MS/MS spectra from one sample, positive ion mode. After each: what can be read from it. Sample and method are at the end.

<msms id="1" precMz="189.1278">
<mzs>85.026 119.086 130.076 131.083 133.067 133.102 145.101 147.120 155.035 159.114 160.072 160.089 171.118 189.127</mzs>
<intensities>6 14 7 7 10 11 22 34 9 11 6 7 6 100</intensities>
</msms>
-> Tentative composition C13H17O+. RT 2.1 min.

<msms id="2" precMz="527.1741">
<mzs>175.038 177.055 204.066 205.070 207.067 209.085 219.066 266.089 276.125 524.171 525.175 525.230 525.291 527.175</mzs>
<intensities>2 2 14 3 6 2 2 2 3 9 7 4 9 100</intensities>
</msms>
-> Ion formula C22H32NaO13+; adduct and structure open. Another ion of the same compound would help confirm this. RT 2.0 min.

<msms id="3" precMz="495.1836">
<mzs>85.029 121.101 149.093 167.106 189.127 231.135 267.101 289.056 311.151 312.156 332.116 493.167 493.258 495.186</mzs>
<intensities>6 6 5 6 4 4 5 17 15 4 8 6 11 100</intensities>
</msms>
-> Ion formula C22H32NaO11+; adduct and structure open. This scan alone may not settle the call. RT 2.1 min.

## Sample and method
Sample origin: Citrus sinensis
MS platform: maXis 4G
Preparation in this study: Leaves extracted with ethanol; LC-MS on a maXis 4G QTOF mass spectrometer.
Run details: method: maXis 4G LC-MS; material: leaf; extract: ethanol
Title: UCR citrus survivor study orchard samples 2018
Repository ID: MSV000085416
